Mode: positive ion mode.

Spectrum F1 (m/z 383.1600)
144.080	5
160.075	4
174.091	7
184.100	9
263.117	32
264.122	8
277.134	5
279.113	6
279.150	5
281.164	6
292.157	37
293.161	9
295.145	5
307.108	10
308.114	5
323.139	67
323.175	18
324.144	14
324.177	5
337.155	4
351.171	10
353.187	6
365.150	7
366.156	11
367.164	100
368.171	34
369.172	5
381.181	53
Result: Ion formula probably C21H23N2O5+. It comes off at 19.1 min.

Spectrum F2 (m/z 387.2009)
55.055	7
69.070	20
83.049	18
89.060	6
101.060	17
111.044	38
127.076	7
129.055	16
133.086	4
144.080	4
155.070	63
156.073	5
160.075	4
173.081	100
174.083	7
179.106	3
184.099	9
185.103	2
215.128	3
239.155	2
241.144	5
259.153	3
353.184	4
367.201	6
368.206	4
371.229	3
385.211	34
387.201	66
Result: Tentatively CC1(C)COC(=O)CCCCC(=O)OCCOC(=O)CCCCC(=O)OC1 or a related isomer (C19H30O8, [M+H]+). Likely class: Carboxylic acids and derivatives. Estimated probability 0.51. It comes off at 19.1 min.
Peak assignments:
m/z 55.055 C4H7+
m/z 69.070 C5H9+
m/z 83.049 C5H7O+
m/z 89.060 C4H9O2+
m/z 101.060 C5H9O2+
m/z 111.044 C6H7O2+
m/z 127.076 C7H11O2+
m/z 129.055 C6H9O3+
m/z 155.070 C8H11O3+
m/z 173.081 C8H13O4+
m/z 241.144 C13H21O4+
m/z 387.201 C19H31O8+ precursor
Structure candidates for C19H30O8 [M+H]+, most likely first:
CC1(C)COC(=O)CCCCC(=O)OCCOC(=O)CCCCC(=O)OC1 0.38
other 0.62

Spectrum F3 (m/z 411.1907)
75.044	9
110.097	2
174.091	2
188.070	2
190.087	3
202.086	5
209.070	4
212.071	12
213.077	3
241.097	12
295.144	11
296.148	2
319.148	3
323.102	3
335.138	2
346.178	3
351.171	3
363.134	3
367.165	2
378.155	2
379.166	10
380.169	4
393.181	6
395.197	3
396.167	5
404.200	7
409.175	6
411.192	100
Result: Likely formula C23H26N2O5 ([M+H]+, ion C23H27N2O5+). Estimated probability 0.83. It comes off at 19.1 min.
Peak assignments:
m/z 75.044 C3H7O2+
m/z 110.097 C7H12N+
m/z 174.091 C11H12NO+
m/z 188.070 C11H10NO2+
m/z 190.087 C11H12NO2+
m/z 202.086 C12H12NO2+
m/z 209.070 C13H9N2O+
m/z 212.071 C13H10NO2+
m/z 213.077 C13H11NO2+•
m/z 241.097 C14H13N2O2+
m/z 295.144 C18H19N2O2+
m/z 323.102 C18H15N2O4+ (loss of C5H12O)
m/z 335.138 C20H19N2O3+ (loss of C3H8O2)
m/z 351.171 C21H23N2O3+ (loss of C2H4O2)
m/z 363.134 C21H19N2O4+ (loss of C2H8O)
m/z 367.165 C21H23N2O4+ (loss of C2H4O)
m/z 379.166 C22H23N2O4+ (loss of CH4O)
m/z 393.181 C23H25N2O4+ (loss of H2O)
m/z 396.167 C22H24N2O5+•
m/z 411.192 C23H27N2O5+ precursor

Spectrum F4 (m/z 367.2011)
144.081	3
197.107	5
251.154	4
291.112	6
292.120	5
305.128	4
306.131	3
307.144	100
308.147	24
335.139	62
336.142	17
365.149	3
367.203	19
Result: Likely formula C22H26N2O3 ([M+H]+, ion C22H27N2O3+). It comes off at 19.1 min.

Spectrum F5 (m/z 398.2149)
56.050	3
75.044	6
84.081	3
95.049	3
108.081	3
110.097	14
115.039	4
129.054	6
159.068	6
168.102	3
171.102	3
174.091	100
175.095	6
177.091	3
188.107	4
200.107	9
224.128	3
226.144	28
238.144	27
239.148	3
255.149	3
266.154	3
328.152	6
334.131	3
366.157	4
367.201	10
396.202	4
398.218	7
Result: Likely formula C23H28N2O4 ([M+H]+, ion C23H29N2O4+). What was isolated is the M+1 isotope of that ion. Estimated probability 0.76. It comes off at 19.2 min.

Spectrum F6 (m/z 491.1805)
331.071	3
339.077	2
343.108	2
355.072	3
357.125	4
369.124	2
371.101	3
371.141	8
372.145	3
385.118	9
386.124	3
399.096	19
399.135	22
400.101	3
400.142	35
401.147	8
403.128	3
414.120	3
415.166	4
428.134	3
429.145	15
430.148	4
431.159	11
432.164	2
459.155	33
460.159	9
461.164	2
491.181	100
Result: Likely formula C27H26N2O7 ([M+H]+, ion C27H27N2O7+). Estimated probability 0.86. It comes off at 19.2 min.
Peak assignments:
m/z 331.071 C19H11N2O4+
m/z 343.108 C21H15N2O3+
m/z 357.125 C22H17N2O3+
m/z 369.124 C23H17N2O3+
m/z 371.101 C22H15N2O4+
m/z 371.141 C23H19N2O3+
m/z 385.118 C23H17N2O4+
m/z 386.124 C20H20NO7+
m/z 399.135 C24H19N2O4+ (loss of C3H8O3)
m/z 403.128 C23H19N2O5+ (loss of C4H8O2)
m/z 415.166 C25H23N2O4+ (loss of C2H4O3)
m/z 429.145 C25H21N2O5+ (loss of C2H6O2)
m/z 431.159 C25H23N2O5+ (loss of C2H4O2)
m/z 459.155 C26H23N2O6+ (loss of CH4O)
m/z 491.181 C27H27N2O7+ precursor

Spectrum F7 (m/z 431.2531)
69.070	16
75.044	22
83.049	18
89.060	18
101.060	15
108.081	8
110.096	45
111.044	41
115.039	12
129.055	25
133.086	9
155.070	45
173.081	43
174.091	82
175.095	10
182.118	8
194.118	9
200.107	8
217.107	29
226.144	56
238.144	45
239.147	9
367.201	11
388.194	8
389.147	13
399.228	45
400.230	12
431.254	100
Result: Ion formula probably C24H35N2O5+. Estimated probability 0.53. It comes off at 19.2 min.
Peak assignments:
m/z 69.070 C5H9+
m/z 75.044 C3H7O2+
m/z 83.049 C5H7O+
m/z 101.060 C5H9O2+
m/z 108.081 C7H10N+
m/z 110.096 C7H12N+
m/z 111.044 C6H7O2+
m/z 115.039 C5H7O3+
m/z 129.055 C6H9O3+
m/z 155.070 C8H11O3+
m/z 173.081 C8H13O4+
m/z 174.091 C11H12NO+
m/z 182.118 C10H16NO2+
m/z 194.118 C11H16NO2+
m/z 200.107 C13H14NO+
m/z 217.107 C10H17O5+
m/z 226.144 C12H20NO3+
m/z 238.144 C13H20NO3+
m/z 367.201 C22H27N2O3+ (loss of C2H8O2)
m/z 399.228 C23H31N2O4+ (loss of CH4O)
m/z 431.254 C24H35N2O5+ precursor

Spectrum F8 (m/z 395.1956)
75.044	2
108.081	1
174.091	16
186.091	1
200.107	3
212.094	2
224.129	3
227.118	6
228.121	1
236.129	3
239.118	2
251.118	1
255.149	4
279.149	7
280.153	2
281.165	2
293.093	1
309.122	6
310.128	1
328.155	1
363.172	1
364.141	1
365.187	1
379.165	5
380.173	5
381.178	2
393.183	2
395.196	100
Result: Likely formula C23H26N2O4 ([M+H]+, ion C23H27N2O4+). Estimated probability 0.84. It comes off at 19.2 min.
Peak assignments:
m/z 75.044 C3H7O2+
m/z 108.081 C7H10N+
m/z 174.091 C11H12NO+
m/z 186.091 C12H12NO+
m/z 200.107 C13H14NO+
m/z 224.129 C12H18NO3+
m/z 227.118 C14H15N2O+
m/z 236.129 C13H18NO3+
m/z 239.118 C15H15N2O+
m/z 251.118 C16H15N2O+
m/z 255.149 C16H19N2O+
m/z 279.149 C18H19N2O+
m/z 281.165 C18H21N2O+
m/z 293.093 C17H13N2O3+
m/z 309.122 C18H17N2O3+ (loss of C5H10O)
m/z 328.155 C19H22NO4+ (loss of C4H5N)
m/z 363.172 C22H23N2O3+ (loss of CH4O)
m/z 365.187 C22H25N2O3+ (loss of CH2O)
m/z 379.165 C22H23N2O4+ (loss of CH4)
m/z 380.173 C22H24N2O4+•
m/z 395.196 C23H27N2O4+ precursor

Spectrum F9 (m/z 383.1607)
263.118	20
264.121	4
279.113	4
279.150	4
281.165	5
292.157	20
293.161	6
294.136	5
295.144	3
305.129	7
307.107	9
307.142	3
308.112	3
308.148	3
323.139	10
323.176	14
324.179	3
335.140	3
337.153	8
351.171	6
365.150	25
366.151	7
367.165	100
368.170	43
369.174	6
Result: Ion formula probably C21H23N2O5+. It comes off at 19.2 min.

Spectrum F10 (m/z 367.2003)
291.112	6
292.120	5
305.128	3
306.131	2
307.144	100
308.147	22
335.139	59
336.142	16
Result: Likely formula C22H26N2O3 ([M+H]+, ion C22H27N2O3+). Estimated probability 0.81. It comes off at 19.2 min.
Peak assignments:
m/z 307.144 C19H19N2O2+ (loss of C3H8O)

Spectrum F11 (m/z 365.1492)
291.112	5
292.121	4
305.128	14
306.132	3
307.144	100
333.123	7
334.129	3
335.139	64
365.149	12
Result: Ion formula probably C21H21N2O4+. Estimated probability 0.62. It comes off at 19.2 min.
Peak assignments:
m/z 291.112 C18H15N2O2+ (loss of C3H6O2)
m/z 305.128 C19H17N2O2+ (loss of C2H4O2)
m/z 307.144 C19H19N2O2+ (loss of C2H2O2)
m/z 333.123 C20H17N2O3+ (loss of CH4O)
m/z 335.139 C20H19N2O3+ (loss of CH2O)
m/z 365.149 C21H21N2O4+ precursor

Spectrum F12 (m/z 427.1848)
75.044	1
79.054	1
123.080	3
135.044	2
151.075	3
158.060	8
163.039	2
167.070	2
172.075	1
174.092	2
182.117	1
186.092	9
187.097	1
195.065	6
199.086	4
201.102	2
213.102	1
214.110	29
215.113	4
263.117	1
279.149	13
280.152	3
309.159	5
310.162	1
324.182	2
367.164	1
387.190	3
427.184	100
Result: Likely calcium adduct ion: CaC17H31N4O6+. Estimated probability 0.56. It comes off at 19.2 min.

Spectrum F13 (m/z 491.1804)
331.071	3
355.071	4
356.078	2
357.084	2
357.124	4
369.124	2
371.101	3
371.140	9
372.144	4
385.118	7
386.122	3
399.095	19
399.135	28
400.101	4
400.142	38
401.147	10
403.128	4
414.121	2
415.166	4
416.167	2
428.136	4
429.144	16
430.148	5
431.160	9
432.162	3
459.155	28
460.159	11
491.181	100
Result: Likely formula C27H26N2O7 ([M+H]+, ion C27H27N2O7+). Estimated probability 0.86. It comes off at 19.2 min.
Peak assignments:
m/z 331.071 C19H11N2O4+
m/z 356.078 C18H14NO7+
m/z 357.124 C22H17N2O3+
m/z 369.124 C23H17N2O3+
m/z 371.140 C23H19N2O3+
m/z 385.118 C23H17N2O4+
m/z 399.135 C24H19N2O4+ (loss of C3H8O3)
m/z 400.142 C24H20N2O4+•
m/z 403.128 C23H19N2O5+ (loss of C4H8O2)
m/z 415.166 C25H23N2O4+ (loss of C2H4O3)
m/z 429.144 C25H21N2O5+ (loss of C2H6O2)
m/z 431.160 C25H23N2O5+ (loss of C2H4O2)
m/z 459.155 C26H23N2O6+ (loss of CH4O)
m/z 491.181 C27H27N2O7+ precursor

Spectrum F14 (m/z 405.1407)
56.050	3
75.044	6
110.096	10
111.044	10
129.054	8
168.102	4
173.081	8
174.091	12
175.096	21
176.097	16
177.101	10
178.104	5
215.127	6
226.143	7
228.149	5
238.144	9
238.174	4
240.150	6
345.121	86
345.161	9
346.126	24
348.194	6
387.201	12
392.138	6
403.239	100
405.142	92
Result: Neutral losses: C2H4O2 to 345.121. Small ions: 110.096 C7H12N+, 75.044 C3H7O2+. It comes off at 19.2 min.

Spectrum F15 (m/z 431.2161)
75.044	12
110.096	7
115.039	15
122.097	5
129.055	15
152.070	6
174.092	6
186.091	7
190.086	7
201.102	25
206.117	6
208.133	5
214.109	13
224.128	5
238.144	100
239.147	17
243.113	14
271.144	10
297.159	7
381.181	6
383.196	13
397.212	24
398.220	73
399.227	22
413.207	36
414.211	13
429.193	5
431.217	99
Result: Tentatively CCC1CN2CCC3(OO)C(=Nc4cccc(OC)c43)C2CC1C(=COC)C(=O)OC or a related isomer (C23H30N2O6, [M+H]+). Estimated probability 0.51. It comes off at 19.2 min.
Peak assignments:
m/z 75.044 C3H7O2+
m/z 110.096 C7H12N+
m/z 115.039 C5H7O3+
m/z 122.097 C8H12N+
m/z 129.055 C6H9O3+
m/z 152.070 C8H10NO2+
m/z 174.092 C11H12NO+
m/z 186.091 C12H12NO+
m/z 190.086 C11H12NO2+
m/z 201.102 C12H13N2O+
m/z 206.117 C12H16NO2+
m/z 208.133 C12H18NO2+
m/z 214.109 C13H14N2O+•
m/z 224.128 C12H18NO3+
m/z 238.144 C13H20NO3+
m/z 243.113 C14H15N2O2+
m/z 271.144 C16H19N2O2+
m/z 297.159 C18H21N2O2+
m/z 381.181 C22H25N2O4+ (loss of CH6O2)
m/z 383.196 C22H27N2O4+ (loss of CH4O2)
m/z 413.207 C23H29N2O5+ (loss of H2O)
m/z 431.217 C23H31N2O6+ precursor
Structure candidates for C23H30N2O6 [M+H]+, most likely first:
CCC1CN2CCC3(OO)C(=Nc4cccc(OC)c43)C2CC1C(=COC)C(=O)OC 0.17
other 0.83

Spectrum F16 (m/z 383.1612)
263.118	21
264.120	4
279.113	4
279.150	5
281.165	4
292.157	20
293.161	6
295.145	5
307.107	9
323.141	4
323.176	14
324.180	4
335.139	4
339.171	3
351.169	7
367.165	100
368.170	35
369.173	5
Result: Ion formula probably C21H23N2O5+. It comes off at 19.2 min.

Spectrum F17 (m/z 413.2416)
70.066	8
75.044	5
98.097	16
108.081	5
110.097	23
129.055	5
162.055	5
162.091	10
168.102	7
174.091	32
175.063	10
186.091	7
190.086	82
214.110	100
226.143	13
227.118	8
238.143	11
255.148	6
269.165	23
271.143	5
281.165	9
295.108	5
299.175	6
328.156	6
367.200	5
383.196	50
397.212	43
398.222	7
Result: Small ions: 110.097 C7H12N+, 98.097 C6H12N+, 75.044 C3H7O2+, 70.066 C4H8N+. Formula candidates: C24H33N2O4+, score 0.09. It comes off at 19.3 min.

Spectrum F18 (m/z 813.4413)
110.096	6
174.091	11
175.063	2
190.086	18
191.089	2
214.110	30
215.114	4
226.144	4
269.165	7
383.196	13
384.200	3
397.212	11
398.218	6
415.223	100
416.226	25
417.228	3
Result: Tentatively CCC1CN2CCc3c([nH]c4c(C56CCN7CC(CC)C(C(=COC)C(=O)OC)CC(O)C75Nc5cccc(OC)c56)ccc(OC)c34)C2CC1C(=COC)C(=O)OC or a related isomer (C46H60N4O9, [M+H]+). Estimated probability 0.51. It comes off at 19.3 min.
Peak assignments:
m/z 110.096 C7H12N+
m/z 174.091 C11H12NO+
m/z 190.086 C11H12NO2+
m/z 214.110 C13H14N2O+•
m/z 226.144 C12H20NO3+
m/z 269.165 C17H21N2O+
m/z 383.196 C22H27N2O4+
m/z 397.212 C23H29N2O4+
m/z 398.218 C20H32NO7+
m/z 415.223 C23H31N2O5+

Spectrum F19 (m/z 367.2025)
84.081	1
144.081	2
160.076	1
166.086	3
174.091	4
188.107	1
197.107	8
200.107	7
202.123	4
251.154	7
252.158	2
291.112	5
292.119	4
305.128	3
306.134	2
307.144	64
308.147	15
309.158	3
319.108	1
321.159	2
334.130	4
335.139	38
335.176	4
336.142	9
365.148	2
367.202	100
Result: Likely formula C22H26N2O3 ([M+H]+, ion C22H27N2O3+). Estimated probability 0.83. It comes off at 19.3 min.
Peak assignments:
m/z 166.086 C9H12NO2+
m/z 174.091 C11H12NO+
m/z 197.107 C13H13N2+
m/z 200.107 C13H14NO+
m/z 202.123 C13H16NO+
m/z 251.154 C17H19N2+
m/z 305.128 C19H17N2O2+ (loss of C3H10O)
m/z 307.144 C19H19N2O2+ (loss of C3H8O)
m/z 335.176 C21H23N2O2+ (loss of CH4O)
m/z 367.202 C22H27N2O3+ precursor

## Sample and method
Sample origin: Mitragyna speciosa
Mass spectrometer: Q Exactive Plus
Sample metadata: strain: red vein; material: leaf; method: positive mode, Q Exactive Plus
Data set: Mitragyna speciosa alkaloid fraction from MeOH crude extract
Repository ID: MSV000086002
